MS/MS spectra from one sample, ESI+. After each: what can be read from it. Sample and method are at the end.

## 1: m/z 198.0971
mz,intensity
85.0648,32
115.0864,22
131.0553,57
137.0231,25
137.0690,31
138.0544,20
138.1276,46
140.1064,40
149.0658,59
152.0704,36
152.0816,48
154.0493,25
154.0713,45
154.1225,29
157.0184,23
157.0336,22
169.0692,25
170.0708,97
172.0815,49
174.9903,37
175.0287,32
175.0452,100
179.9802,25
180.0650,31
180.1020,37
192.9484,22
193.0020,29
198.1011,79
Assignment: Tentative composition C6H16NO6+. A better scan would help confirm this. Retention 0.5 min.

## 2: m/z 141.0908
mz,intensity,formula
79.0546,5,C6H7+
81.0336,16,C5H5O+
81.0700,17,C6H9+
82.0140,4,
83.0494,5,C5H7O+
83.0855,8,C6H11+
85.0284,18,C4H5O2+
85.0647,7,C5H9O+
93.0698,17,C7H9+
95.0491,60,C6H7O+
95.0854,63,C7H11+
97.0284,13,C5H5O2+
97.0647,36,C6H9O+
99.0440,13,C5H7O2+
99.0804,6,C6H11O+
100.0243,29,
105.0703,4,C8H9+
109.0283,100,
111.0803,15,C7H11O+
113.0346,9,
113.0596,25,C6H9O2+
113.0962,4,
118.0349,10,
123.0439,11,
123.0803,18,C8H11O+
141.0908,30,C8H13O2+ precursor
Assignment: Composition C8H13O2+; not identified further. Estimated probability 0.99. Retention 0.5 min.

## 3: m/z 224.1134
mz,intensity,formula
87.0441,15,C4H7O2+
94.0652,3,C6H8N+
131.0700,2,
134.0959,2,
136.0617,8,C5H6N5+
138.0553,2,C7H8NO2+
138.0908,3,
152.0701,2,
153.0402,2,C5H5N4O2+
162.0769,6,C7H8N5+
162.0914,5,
164.1070,2,
165.0545,4,
166.0863,6,
178.0723,22,C7H8N5O+
178.0860,3,
180.0877,35,C7H10N5O+
180.1019,11,
184.0730,2,
188.0917,3,
188.1060,7,
192.0877,6,C8H10N5O+
196.0602,3,
201.0053,2,
206.0812,6,
206.1024,7,
206.1192,13,
224.1136,100,C9H14N5O2+ precursor
Assignment: Tentative composition C9H14N5O2+. A better scan would help confirm this. Estimated probability 0.72. Retention 0.5 min.

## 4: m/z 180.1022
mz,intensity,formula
85.0284,1,C4H5O2+
87.0440,1,
91.0543,1,C7H7+
94.0650,1,
100.0243,1,
106.0645,1,
108.0442,1,C6H6NO+
112.9090,1,
120.0806,1,C8H10N+
122.0600,6,C7H8NO+
131.0555,1,
134.0963,4,C9H12N+
135.0800,1,C9H11O+
136.0616,6,
136.0753,1,C8H10NO+
136.1111,1,
137.0833,2,C8H11NO+•
149.0654,1,
152.0705,1,C8H10NO2+
162.0542,1,
162.0912,16,C10H12NO+
165.0786,1,
175.0449,1,
180.1017,100,C10H14NO2+ precursor
Assignment: Ion C10H14NO2+, likely [M+H]+ of C10H13NO2; structure open. Estimated probability 0.75. Retention 0.5 min.
Ranked candidates for C10H13NO2 [M+H]+: Maltoxazine, O=C1CCC2=C1N1CCCC1OC2 0.06; CC(O)=C1CC(=O)C2=C1CCCN2 0.04; other 0.90

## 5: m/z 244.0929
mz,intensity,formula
113.0345,100,C4H5N2O2+
156.0404,6,C5H6N3O3+
182.0559,51,C7H8N3O3+
200.0664,49,C7H10N3O4+
244.0930,96,C9H14N3O5+ precursor
Assignment: Tentative composition C9H14N3O5+. A better scan would help confirm this. Estimated probability 0.75. Retention 0.5 min.

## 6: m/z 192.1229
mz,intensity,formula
86.0601,100,C4H8NO+
87.0442,51,C4H7O2+
89.0595,14,C4H9O2+
94.0651,12,C6H8N+
97.9971,6,
107.8985,7,
116.0706,14,C5H10NO2+
116.9276,6,
133.0647,24,
136.0761,9,
146.0601,66,
146.0962,17,
148.0754,8,
148.1119,10,
149.0833,8,
150.0548,15,
150.0659,14,
164.0708,9,
164.7942,7,
166.8213,7,
174.0545,19,
174.0906,23,
174.1263,9,
175.0963,27,C8H15O4+
177.0784,19,
Assignment: [M+H]+ of C8H17NO4; best candidate, uncertain: 2-(2-hydroxyethoxy)ethyl 4-aminobutanoate, NCCCC(=O)OCCOCCO. Estimated probability 0.52. Retention 0.5 min.
Ranked candidates for C8H17NO4 [M+H]+: 2-(2-hydroxyethoxy)ethyl 4-aminobutanoate, NCCCC(=O)OCCOCCO 0.52; other 0.48

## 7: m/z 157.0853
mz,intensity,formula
81.0336,5,C5H5O+
83.0491,22,C5H7O+
83.0603,24,
83.0856,7,C6H11+
93.0699,13,C7H9+
97.0285,42,C5H5O2+
97.0647,89,C6H9O+
99.0439,8,C5H7O2+
111.0440,30,C6H7O2+
111.0804,100,C7H11O+
113.0233,7,C5H5O3+
113.0709,7,
115.0391,7,C5H7O3+
115.0868,30,
115.9641,9,
119.0188,7,
121.0283,8,
125.0232,51,
128.9861,16,
129.0650,6,
131.0188,7,
139.0019,5,
139.0388,44,
139.0500,18,
139.0753,100,C8H11O2+
146.9961,25,
147.0498,5,
157.0847,29,C8H13O3+ precursor
Assignment: Ion C8H13O3+, likely [M+H]+ of C8H12O3; structure open. Estimated probability 0.79. Retention 0.4 min.

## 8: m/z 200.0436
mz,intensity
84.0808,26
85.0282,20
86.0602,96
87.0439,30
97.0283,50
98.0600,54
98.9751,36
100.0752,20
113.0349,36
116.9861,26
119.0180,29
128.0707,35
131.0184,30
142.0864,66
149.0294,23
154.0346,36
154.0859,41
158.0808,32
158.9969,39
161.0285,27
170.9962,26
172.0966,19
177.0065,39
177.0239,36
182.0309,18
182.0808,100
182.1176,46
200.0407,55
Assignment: Low-mass fragments fit 97.0283 C5H5O2+. Retention 0.4 min.

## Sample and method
Organism listed for the study: Homo sapiens
Instrument: Q Exactive
Study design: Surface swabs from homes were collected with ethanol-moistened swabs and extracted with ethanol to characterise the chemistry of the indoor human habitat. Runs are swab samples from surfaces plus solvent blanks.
This injection: extract: ethanol; setting: house; material: surface swab
Data set: Homechem LCMS data
Keywords: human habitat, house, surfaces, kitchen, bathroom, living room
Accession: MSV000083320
